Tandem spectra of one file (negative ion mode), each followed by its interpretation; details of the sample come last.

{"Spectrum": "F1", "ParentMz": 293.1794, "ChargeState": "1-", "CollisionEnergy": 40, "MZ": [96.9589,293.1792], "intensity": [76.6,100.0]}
[M-H]- of C14H30O4S; a weak lead is Myristyl sulfate, CCCCCCCCCCCCCCOS(=O)(=O)O or something close to it. Likely class: Organic sulfuric acids and derivatives. This scan alone may not settle the call. Estimated probability 0.65. Retention 9.1 min.
Structure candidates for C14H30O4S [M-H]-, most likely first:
- sodium-tetradecyl-sulfate, CCCCC(CC)CCC(CC(C)C)OS(=O)(=O)O: 0.30
- Myristyl sulfate, CCCCCCCCCCCCCCOS(=O)(=O)O: 0.19
- 7-methyltridecyl hydrogen sulfate, CCCCCCC(C)CCCCCCOS(=O)(=O)O: 0.06
- other: 0.45
Annotated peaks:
- 293.1792: precursor
- 96.9589: HO4S-

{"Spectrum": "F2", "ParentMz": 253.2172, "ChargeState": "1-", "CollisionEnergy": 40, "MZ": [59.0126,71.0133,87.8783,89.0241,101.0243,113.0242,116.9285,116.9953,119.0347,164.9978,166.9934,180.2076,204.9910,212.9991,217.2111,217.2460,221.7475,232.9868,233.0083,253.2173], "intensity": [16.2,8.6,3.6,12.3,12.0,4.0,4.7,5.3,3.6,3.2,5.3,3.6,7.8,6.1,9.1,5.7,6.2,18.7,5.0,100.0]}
The ion is C16H29O2-. Another ion of the same compound would help confirm this. The spectrum may be mixed. Retention 8.9 min.

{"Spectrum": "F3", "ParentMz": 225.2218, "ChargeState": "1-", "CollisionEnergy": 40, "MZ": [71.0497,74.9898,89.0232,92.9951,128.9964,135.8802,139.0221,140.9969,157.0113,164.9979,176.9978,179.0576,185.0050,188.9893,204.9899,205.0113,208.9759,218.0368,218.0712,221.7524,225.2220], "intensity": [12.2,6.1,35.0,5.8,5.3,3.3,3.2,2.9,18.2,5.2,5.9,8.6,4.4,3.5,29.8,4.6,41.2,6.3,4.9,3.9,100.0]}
Ion formula probably C15H29O-. Another ion of the same compound would help confirm this. The spectrum may be mixed. Retention 8.7 min.

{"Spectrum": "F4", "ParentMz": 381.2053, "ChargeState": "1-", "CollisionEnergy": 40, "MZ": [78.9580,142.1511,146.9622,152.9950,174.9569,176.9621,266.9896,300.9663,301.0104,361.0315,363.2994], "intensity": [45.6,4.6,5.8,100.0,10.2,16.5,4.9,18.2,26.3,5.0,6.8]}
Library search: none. Ranked ion formulas (unconfirmed): C17H34O7P-, score 0.38. Retention 8.7 min.

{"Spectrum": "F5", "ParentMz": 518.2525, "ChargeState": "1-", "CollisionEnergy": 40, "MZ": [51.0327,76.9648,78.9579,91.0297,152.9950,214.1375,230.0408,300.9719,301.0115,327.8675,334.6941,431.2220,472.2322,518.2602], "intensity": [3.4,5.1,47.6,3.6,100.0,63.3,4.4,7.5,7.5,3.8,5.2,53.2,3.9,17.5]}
Ion formula probably C24H41NO9P-. Estimated probability 0.54. Retention 8.4 min.
Annotated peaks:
- 152.9950: C3H6O5P-
- 78.9579: O3P-

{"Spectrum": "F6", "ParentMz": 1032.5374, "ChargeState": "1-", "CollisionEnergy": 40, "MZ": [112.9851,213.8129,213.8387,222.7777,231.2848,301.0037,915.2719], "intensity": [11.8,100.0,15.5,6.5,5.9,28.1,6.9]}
Ion formula probably C50H82NO21-. Much of the strong signal is not assigned to this ion. Retention 8.8 min.

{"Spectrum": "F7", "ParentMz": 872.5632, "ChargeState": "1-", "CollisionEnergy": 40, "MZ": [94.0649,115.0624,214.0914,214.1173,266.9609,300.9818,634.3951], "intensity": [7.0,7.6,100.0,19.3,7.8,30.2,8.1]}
Ion formula probably C46H83NO12P-. Another ion of the same compound would help confirm this. Estimated probability 0.72. Retention 9.2 min.
Annotated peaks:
- 214.0914: C6H16NO7-
- 94.0649: C6H8N-

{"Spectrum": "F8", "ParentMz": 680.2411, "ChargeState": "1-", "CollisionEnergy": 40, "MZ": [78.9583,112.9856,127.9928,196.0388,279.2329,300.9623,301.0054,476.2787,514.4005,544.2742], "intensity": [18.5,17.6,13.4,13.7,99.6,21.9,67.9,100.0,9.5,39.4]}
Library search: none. No confident formula. Retention 8.9 min.

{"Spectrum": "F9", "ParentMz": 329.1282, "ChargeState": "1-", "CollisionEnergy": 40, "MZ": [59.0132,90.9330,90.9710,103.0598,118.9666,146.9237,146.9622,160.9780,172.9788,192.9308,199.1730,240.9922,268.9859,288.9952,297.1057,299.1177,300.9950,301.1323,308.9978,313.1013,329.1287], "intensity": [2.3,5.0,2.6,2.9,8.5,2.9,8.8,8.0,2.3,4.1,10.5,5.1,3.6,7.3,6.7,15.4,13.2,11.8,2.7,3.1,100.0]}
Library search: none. No confident formula. Losses from the precursor: CO to 301.1323. Retention 8.5 min.

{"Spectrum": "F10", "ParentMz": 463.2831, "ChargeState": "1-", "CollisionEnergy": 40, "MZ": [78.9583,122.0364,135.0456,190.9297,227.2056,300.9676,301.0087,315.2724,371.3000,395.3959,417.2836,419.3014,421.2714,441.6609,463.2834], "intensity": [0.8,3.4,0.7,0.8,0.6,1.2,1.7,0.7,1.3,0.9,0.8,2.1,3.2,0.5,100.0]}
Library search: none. Ranked ion formulas (unconfirmed): C24H40N4O3P-, score 0.39. Retention 8.5 min.

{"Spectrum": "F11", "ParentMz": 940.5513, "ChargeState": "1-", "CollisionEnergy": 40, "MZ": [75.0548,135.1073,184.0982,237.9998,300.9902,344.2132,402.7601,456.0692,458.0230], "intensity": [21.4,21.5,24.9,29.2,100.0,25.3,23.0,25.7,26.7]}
Ion formula probably C47H82F3NO12P-. Another ion of the same compound would help confirm this. Estimated probability 0.84. Retention 8.9 min.
Annotated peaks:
- 184.0982: C6H15FNO4-

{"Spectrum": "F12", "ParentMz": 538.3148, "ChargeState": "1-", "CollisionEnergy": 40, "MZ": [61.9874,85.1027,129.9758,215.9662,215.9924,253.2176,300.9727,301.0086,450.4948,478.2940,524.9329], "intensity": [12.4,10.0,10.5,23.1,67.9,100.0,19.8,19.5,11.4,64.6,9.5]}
Ion formula probably C25H49NO9P-. Retention 8.6 min.

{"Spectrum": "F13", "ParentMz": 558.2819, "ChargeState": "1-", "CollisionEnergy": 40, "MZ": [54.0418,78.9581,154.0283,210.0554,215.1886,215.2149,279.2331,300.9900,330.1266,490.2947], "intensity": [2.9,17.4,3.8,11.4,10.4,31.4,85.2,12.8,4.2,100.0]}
Ion formula probably C25H46NNaO9P-. Another ion of the same compound would help confirm this. Retention 9.0 min.

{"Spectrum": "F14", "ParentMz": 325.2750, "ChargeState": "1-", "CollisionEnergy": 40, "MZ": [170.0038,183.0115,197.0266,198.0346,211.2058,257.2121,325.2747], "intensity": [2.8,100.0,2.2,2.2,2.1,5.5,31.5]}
Ion formula probably C20H37O3-. The spectrum may be mixed. Retention 9.1 min.

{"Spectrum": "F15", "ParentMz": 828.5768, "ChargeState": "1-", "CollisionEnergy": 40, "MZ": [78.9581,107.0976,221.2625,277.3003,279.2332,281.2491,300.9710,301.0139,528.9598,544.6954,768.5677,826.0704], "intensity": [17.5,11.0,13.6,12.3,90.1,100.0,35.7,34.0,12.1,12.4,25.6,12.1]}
The ion is C45H83NO10P-. Retention 9.2 min.

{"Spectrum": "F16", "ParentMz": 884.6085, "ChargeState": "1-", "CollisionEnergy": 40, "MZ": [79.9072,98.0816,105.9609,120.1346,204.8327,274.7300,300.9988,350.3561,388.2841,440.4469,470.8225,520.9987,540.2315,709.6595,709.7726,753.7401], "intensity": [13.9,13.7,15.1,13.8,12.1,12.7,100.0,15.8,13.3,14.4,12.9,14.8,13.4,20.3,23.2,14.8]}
Ion formula probably C46H85F3NO11-. Another ion of the same compound would help confirm this. Retention 8.9 min.

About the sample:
Sample origin: Triticum aestivum
Acquired on: Thermo Q Exactive HF-X Orbitrap
Study design: Two high-quality wheat cultivars with different processing quality were compared by untargeted metabolomics of mature grains. The design compares cultivar ZM7698 with ZM22 (the control), with six replicates each, in positive and negative ionisation modes.
Preparation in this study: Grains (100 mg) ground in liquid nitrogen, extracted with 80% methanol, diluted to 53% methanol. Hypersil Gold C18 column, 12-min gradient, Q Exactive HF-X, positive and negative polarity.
Strain: Zhoumai 22
Material: grain
Method: negative polarity, C18
Extract: 80% methanol
Dataset: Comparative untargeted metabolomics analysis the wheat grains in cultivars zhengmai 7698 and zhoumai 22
